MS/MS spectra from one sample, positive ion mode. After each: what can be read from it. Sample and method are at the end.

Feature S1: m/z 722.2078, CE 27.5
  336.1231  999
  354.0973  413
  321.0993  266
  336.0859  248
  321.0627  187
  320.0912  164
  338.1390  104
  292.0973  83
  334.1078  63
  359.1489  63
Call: Tentative formulas, best first: C36H36NO15+ 0.52. Under C36H36NO15+: fragments: 359.1489 C20H23O6+, 354.0973 C19H16NO6+, 338.1390 C20H20NO4+, 336.1231 C20H18NO4+, 336.0859 C19H14NO5+, 334.1078 C20H16NO4+, 320.0912 C19H14NO4+, 292.0973 C18H14NO3+. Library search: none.

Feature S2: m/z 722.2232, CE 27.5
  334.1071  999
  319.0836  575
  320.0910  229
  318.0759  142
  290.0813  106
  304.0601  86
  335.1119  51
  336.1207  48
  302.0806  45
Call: Tentative formulas, best first: C40H36NO12+ 0.53. The first would be C40H35NO12 as [M+H]+. Under C40H36NO12+: assigned ions: 334.1071 C20H16NO4+, 320.0910 C19H14NO4+, 318.0759 C19H12NO4+, 304.0601 C18H10NO4+, 302.0806 C19H12NO3+, 290.0813 C18H12NO3+. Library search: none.

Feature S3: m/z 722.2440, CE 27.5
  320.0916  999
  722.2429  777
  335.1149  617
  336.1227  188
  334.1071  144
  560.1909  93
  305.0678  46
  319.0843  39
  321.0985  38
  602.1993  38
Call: Tentative formulas, best first: C37H40NO14+ 0.53. Under C37H40NO14+: fragment formulas: 560.1909 C31H30NO9+, 336.1227 C20H18NO4+, 334.1071 C20H16NO4+, 320.0916 C19H14NO4+. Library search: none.

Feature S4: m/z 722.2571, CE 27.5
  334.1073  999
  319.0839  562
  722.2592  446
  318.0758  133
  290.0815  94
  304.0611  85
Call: Tentative formulas, best first: C39H41NNaO11+ 0.18. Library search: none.

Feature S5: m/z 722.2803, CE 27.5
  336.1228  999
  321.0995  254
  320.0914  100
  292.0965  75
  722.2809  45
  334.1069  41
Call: Tentative formulas, best first: C38H44NO13+ 0.50. Under C38H44NO13+: fragments: 336.1228 C20H18NO4+, 334.1069 C20H16NO4+, 320.0914 C19H14NO4+, 292.0965 C18H14NO3+. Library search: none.

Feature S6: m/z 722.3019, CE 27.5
  367.1536  999 <C22H23O5+>
  336.1349  684 <C21H20O4+•>
  320.0910  623 <C19H14NO4+>
  181.0859  521 <C10H13O3+>
  205.0860  438 <C12H13O3+>
  321.1133  396 <C20H17O4+>
  334.1071  381 <C20H16NO4+>
  305.1167  268 <C20H17O3+>
  199.0752  257 <C13H11O2+>
  319.0842  227 <C19H13NO4+•>
Call: Best ion formula, uncertain: C35H48NO15+. Confidence 0.82.

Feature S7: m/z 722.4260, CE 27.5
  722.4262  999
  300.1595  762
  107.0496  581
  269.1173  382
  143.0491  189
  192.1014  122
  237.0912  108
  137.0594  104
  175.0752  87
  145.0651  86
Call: Fragments with one fitting formula: 107.0496 C7H7O+. Tentative formulas, best first: C42H60NO9+ 0.44. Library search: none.

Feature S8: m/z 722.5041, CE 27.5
  722.5054  999 <precursor>
  89.0603  819 <C4H9O2+>
  705.4777  479 <C37H69O12+ (loss of NH3)>
  71.0863  345 <C5H11+>
  133.0858  271 <C6H13O3+>
  121.0652  244 <C8H9O+>
  85.1018  233 <C6H13+>
  57.0709  208 <C4H9+>
  87.0448  187 <C4H7O2+>
  247.2053  130 <C17H27O+>
Call: Tentatively CCCCCCCCCc1ccc(OCCOCCOCCOCCOCCOCCOCCOCCOCCOCCOCCO)cc1 or a related isomer (C37H68O12, [M+NH4]+). Class: Phenol ethers. Confidence 0.52.
Chance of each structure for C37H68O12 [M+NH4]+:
  CCCCCCCCCc1ccc(OCCOCCOCCOCCOCCOCCOCCOCCOCCOCCOCCO)cc1, p=0.37
  CCCCCCC(C)(C)c1ccc(OCCOCCOCCOCCOCCOCCOCCOCCOCCOCCOCCO)cc1, p=0.11
  CCC(C)CCC(CC)c1ccc(OCCOCCOCCOCCOCCOCCOCCOCCOCCOCCOCCO)cc1, p=0.06
  other, p=0.46

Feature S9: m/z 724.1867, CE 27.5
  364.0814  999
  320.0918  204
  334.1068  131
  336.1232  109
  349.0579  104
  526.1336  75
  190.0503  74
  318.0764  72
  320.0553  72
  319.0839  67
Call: Tentative formulas, best first: C35H34NO16+ 0.77. Under C35H34NO16+: assigned ions: 526.1336 C26H24NO11+, 364.0814 C20H14NO6+, 336.1232 C20H18NO4+, 334.1068 C20H16NO4+, 320.0918 C19H14NO4+, 320.0553 C18H10NO5+, 318.0764 C19H12NO4+, 190.0503 C10H8NO3+. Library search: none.

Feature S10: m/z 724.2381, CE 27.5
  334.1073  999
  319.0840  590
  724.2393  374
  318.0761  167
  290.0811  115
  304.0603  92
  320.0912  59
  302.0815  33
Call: Tentative formulas, best first: C40H38NO12+ 0.48. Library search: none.

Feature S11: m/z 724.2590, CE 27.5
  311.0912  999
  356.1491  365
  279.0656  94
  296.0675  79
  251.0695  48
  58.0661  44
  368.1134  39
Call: Tentative formulas, best first: C37H42NO14+ 0.36. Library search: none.

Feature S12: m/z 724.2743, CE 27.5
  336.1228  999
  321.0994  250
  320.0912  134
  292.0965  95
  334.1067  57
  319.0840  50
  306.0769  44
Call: Tentative formulas, best first: C41H42NO11+ 0.42. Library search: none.

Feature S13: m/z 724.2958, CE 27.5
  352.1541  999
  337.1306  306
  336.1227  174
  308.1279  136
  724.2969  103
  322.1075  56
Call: Tentative formulas, best first: C38H46NO13+ 0.50. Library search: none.

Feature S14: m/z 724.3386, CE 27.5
  69.0343  999 <C4H5O+>
  343.0403  220
  373.0878  205
  374.0899  188
  344.0438  167
  155.0702  148 <C8H11O3+>
  372.0839  120 <C19H16O8+•>
  342.0373  101 <C17H10O8+•>
  375.0929  97 <C15H19O11+>
  359.0678  74
Call: Best ion formula, uncertain: C32H54NO17+. Confidence 0.81.

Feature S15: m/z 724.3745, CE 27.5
  365.2320  999 <C21H33O5+>
  291.1953  944 <C18H27O3+>
  285.1694  158 <C15H25O5+>
  69.0707  138 <C5H9+>
  223.1328  137 <C13H19O3+>
  97.1017  98 <C7H13+>
  273.1846  91 <C18H25O2+>
  93.0703  86 <C7H9+>
  125.0961  86 <C8H13O+>
  79.0548  82 <C6H7+>
Call: C33H58NO16+; most likely C33H54O16 as [M+NH4]+. No structure assigned. Confidence 0.77.

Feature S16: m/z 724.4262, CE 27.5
  185.0809  999 <C9H13O4+>
  99.0446  826 <C5H7O2+>
  153.0546  694 <C8H9O3+>
  293.1024  261 <C15H17O6+>
  81.0706  240 <C6H9+>
  73.0292  208 <C3H5O2+>
  141.0547  181 <C7H9O3+>
  275.0908  179 <C15H15O5+>
  85.0291  177 <C4H5O2+>
  154.0619  167 <C8H10O3+•>
Call: Best ion formula, uncertain: C38H62NO12+. Confidence 0.60.

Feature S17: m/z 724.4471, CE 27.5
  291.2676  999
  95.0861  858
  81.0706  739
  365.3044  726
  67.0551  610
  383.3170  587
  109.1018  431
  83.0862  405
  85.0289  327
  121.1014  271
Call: Fragments with one fitting formula: 121.1014 C9H13+, 109.1018 C8H13+, 95.0861 C7H11+, 85.0289 C4H5O2+, 83.0862 C6H11+, 81.0706 C6H9+. Tentative formulas, best first: C35H66NO14+ 0.39. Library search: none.

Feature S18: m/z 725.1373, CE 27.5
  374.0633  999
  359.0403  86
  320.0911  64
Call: Tentative formulas, best first: C22H33N2O25+ 0.08. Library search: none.

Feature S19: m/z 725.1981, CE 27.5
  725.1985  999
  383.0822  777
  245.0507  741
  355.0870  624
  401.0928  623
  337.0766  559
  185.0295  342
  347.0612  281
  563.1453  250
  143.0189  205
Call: Mass differences fit C6H10O5 to 563.1453, C12H20O10 to 401.0928. Tentative formulas, best first: C25H41O24+ 0.89. The first would be C25H40O24 as [M+H]+. Under C25H41O24+: fragments: 563.1453 C19H31O19+, 401.0928 C13H21O14+, 383.0822 C13H19O13+, 355.0870 C12H19O12+, 347.0612 C13H15O11+, 337.0766 C12H17O11+, 245.0507 C6H13O10+, 185.0295 C4H9O8+, 143.0189 C2H7O7+. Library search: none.

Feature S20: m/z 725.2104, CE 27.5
  374.0999  999 <C20H17NNaO5+>
  320.0920  38
Call: Best ion formula, uncertain: C40H34N2NaO10+. Confidence 0.51.

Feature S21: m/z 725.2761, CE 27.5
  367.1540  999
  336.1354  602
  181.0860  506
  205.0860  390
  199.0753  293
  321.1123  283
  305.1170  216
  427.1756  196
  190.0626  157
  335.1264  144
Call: Tentative formulas, best first: C33H45N2O16+ 0.27. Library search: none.

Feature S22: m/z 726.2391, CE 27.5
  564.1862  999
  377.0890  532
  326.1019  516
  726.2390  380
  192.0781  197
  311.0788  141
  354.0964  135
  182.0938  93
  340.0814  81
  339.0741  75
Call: Mass differences fit C6H10O5 to 564.1862. Tentative formulas, best first: C36H40NO15+ 0.52. Under C36H40NO15+: fragments: 564.1862 C30H30NO10+, 354.0964 C19H16NO6+, 340.0814 C18H14NO6+, 326.1019 C18H16NO5+. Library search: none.

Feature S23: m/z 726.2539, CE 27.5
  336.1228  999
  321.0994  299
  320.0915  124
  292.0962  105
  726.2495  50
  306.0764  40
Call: Tentative formulas, best first: C40H40NO12+ 0.53. The first would be C40H39NO12 as [M+H]+. Under C40H40NO12+: peaks explained: 336.1228 C20H18NO4+, 320.0915 C19H14NO4+, 306.0764 C18H12NO4+, 292.0962 C18H14NO3+. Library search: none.

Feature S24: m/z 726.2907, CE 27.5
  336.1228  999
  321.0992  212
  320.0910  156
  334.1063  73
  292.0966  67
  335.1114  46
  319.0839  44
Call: Tentative formulas, best first: C41H44NO11+ 0.56. The first would be C41H43NO11 as [M+H]+. Under C41H44NO11+: fragment formulas: 336.1228 C20H18NO4+, 335.1114 C17H19O7+, 334.1063 C20H16NO4+, 320.0910 C19H14NO4+, 292.0966 C18H14NO3+. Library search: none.

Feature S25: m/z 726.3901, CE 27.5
  351.2526  999 <C21H35O4+>
  93.0704  714 <C7H9+>
  81.0706  671 <C6H9+>
  67.0551  586 <C5H7+>
  85.0291  557 <C4H5O2+>
  133.1013  539 <C10H13+>
  79.0549  519 <C6H7+>
  269.1745  514 <C15H25O4+>
  105.0703  493 <C8H9+>
  147.1168  486 <C11H15+>
Call: Best ion formula, uncertain: C33H60NO16+. Confidence 0.56.

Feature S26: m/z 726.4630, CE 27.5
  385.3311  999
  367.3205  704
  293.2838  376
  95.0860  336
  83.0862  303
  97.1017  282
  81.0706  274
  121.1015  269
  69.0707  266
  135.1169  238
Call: Fragments with one fitting formula: 135.1169 C10H15+, 121.1015 C9H13+, 97.1017 C7H13+, 95.0860 C7H11+, 83.0862 C6H11+. Tentative formulas, best first: C35H68NO14+ 0.43. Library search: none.

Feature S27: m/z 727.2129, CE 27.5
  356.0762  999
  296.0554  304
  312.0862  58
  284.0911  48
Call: Tentative formulas, best first: C38H35N2O13+ 0.21. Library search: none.

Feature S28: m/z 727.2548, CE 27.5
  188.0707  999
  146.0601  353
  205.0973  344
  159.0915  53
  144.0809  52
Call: Tentative formulas, best first: C32H43N2O17+ 0.67. Under C32H43N2O17+: fragment formulas: 205.0973 C11H13N2O2+, 188.0707 C11H10NO2+, 159.0915 C10H11N2+, 146.0601 C9H8NO+, 144.0809 C10H10N+. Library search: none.

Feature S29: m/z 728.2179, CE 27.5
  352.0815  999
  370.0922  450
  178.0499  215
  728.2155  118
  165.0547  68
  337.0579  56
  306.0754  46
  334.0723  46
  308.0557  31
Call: Tentative formulas, best first: C35H38NO16+ 0.79. The first would be C35H34O16 as [M+NH4]+. Under C35H38NO16+: main product ions: 370.0922 C19H16NO7+, 352.0815 C19H14NO6+, 334.0723 C19H12NO5+, 306.0754 C18H12NO4+, 178.0499 C9H8NO3+, 165.0547 C9H9O3+. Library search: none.

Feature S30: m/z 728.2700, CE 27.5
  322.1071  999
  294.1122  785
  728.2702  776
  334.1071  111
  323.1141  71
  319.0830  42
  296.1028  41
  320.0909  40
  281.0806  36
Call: Tentative formulas, best first: C32H46N3O14S+ 0.24. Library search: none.

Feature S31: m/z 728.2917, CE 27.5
  502.2228  999 <C30H32NO6+>
  682.2863  495 <C36H44NO12+ (loss of CH2O2)>
  474.2274  434 <C29H32NO5+>
  710.2809  196 <C37H44NO13+ (loss of H2O)>
  456.2165  100 <C29H30NO4+>
  520.2336  96 <C30H34NO7+>
  376.1185  81 <C22H18NO5+>
  692.2694  78 <C37H42NO12+ (loss of 2 H2O)>
  363.1105  68
  362.1013  60 <C21H16NO5+>
Call: Best ion formula, uncertain: C37H46NO14+. Confidence 0.84.

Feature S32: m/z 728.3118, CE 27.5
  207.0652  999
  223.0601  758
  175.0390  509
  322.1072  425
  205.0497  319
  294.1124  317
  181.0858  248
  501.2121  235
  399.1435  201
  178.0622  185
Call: Tentative formulas, best first: C34H50NO16+ 0.77. The first would be C34H46O16 as [M+NH4]+. Under C34H50NO16+: fragments: 501.2121 C27H33O9+, 399.1435 C22H23O7+, 322.1072 C19H16NO4+, 294.1124 C18H16NO3+, 223.0601 C11H11O5+, 207.0652 C11H11O4+, 205.0497 C11H9O4+, 181.0858 C10H13O3+, 175.0390 C10H7O3+. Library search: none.

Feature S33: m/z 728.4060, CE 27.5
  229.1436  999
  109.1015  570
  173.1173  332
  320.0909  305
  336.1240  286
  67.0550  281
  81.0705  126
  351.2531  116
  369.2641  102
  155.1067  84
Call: Fragments with one fitting formula: 173.1173 C9H17O3+, 155.1067 C9H15O2+, 109.1015 C8H13+, 81.0705 C6H9+. Formula: undetermined. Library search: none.

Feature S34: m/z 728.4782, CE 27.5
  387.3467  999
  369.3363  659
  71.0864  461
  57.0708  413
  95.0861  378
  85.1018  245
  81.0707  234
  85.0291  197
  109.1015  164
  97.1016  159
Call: Fragments with one fitting formula: 109.1015 C8H13+, 97.1016 C7H13+, 95.0861 C7H11+, 85.1018 C6H13+, 85.0291 C4H5O2+. Formula: undetermined. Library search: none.

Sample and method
Species named by the depositors: Coptis chinensis
Acquired on: Q Exactive
Data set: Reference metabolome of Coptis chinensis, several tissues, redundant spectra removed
